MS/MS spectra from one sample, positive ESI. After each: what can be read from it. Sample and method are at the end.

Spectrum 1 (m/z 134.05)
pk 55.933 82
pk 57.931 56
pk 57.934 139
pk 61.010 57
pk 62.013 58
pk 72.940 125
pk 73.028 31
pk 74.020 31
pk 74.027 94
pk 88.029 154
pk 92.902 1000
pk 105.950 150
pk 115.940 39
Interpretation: Likely inorganic or metal-containing ion. Elutes at 1.4 min.

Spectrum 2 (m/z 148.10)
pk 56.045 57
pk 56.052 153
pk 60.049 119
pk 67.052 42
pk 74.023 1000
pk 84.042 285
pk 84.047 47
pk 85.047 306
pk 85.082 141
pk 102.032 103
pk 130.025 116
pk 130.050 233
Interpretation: Likely inorganic or metal-containing ion. A better scan would help confirm this. The spectrum may be mixed. Elutes at 1.4 min.

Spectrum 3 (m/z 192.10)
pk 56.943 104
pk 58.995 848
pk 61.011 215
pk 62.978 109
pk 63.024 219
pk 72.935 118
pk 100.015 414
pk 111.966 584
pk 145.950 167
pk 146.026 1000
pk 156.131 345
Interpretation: Likely inorganic or metal-containing ion. A better scan would help confirm this. Elutes at 1.4 min.

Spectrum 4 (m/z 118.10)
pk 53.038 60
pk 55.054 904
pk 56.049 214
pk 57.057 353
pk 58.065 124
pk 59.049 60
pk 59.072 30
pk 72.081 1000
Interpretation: Fragments with one fitting formula: 59.049 C3H7O+. Elutes at 1.4 min.

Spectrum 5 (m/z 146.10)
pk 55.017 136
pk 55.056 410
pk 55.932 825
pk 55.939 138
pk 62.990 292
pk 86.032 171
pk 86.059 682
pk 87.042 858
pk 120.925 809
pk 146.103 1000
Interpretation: Likely inorganic or metal-containing ion. A better scan would help confirm this. Elutes at 1.4 min.

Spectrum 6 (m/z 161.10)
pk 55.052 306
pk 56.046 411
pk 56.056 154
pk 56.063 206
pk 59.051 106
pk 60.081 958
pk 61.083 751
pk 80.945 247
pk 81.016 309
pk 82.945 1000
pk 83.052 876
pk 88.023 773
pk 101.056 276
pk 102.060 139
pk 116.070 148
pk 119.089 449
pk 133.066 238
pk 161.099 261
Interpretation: Likely inorganic or metal-containing ion. A better scan would help confirm this. Elutes at 1.4 min.

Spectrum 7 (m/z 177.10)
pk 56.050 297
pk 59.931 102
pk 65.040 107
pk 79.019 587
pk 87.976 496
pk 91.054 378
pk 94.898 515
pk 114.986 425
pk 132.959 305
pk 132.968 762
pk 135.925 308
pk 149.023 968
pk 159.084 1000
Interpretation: Likely inorganic or metal-containing ion. A better scan would help confirm this. Elutes at 1.4 min.

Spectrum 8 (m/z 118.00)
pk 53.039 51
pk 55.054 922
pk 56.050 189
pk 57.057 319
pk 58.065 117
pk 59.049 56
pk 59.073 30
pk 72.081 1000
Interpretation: Likely inorganic or metal-containing ion. A better scan would help confirm this. Elutes at 1.4 min.

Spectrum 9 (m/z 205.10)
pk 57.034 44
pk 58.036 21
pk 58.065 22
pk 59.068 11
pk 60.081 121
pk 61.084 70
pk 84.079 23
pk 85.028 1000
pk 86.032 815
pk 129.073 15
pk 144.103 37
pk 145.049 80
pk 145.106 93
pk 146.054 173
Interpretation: Likely inorganic or metal-containing ion. A better scan would help confirm this. The spectrum may be mixed. Elutes at 1.4 min.

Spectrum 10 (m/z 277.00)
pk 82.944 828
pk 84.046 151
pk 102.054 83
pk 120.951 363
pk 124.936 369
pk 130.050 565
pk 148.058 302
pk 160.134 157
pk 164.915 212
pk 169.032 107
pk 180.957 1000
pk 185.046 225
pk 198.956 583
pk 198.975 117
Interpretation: Likely inorganic or metal-containing ion. A better scan would help confirm this. Elutes at 1.4 min.

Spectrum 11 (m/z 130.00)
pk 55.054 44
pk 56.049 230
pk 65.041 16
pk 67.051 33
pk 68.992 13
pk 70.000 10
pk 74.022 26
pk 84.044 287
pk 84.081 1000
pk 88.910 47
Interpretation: Likely inorganic or metal-containing ion. A better scan would help confirm this. Elutes at 1.4 min.

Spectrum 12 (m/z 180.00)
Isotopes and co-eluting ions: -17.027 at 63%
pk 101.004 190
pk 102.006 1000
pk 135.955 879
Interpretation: Likely inorganic or metal-containing ion. A better scan would help confirm this. Elutes at 1.4 min.

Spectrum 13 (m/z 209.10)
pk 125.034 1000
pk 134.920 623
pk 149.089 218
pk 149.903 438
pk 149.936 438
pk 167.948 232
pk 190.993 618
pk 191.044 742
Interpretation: Likely inorganic or metal-containing ion. A better scan would help confirm this. Elutes at 1.4 min.

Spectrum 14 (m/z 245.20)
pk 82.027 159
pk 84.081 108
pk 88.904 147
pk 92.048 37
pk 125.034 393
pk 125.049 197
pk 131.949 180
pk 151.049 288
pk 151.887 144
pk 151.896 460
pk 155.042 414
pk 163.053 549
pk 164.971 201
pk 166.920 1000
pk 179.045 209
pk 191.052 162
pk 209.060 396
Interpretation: Likely inorganic or metal-containing ion. A better scan would help confirm this. Elutes at 1.4 min.

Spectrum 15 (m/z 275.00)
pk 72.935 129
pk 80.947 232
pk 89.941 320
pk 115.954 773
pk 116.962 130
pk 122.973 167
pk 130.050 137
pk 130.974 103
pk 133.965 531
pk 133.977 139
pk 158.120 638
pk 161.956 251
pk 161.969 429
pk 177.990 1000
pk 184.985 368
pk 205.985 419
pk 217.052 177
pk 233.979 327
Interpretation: Likely inorganic or metal-containing ion. Elutes at 1.4 min.

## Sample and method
Species: Mus musculus
Acquired on: ABI Sciex 5600 TripleTOF
This injection: genotype: Ahr knockout (Ahr-/-); treatment: none (chow diet); material: serum; chromatography: Reversed phase; ACQUITY UPLC BEH C18 (100 x 2.1mm,1.7um)
Data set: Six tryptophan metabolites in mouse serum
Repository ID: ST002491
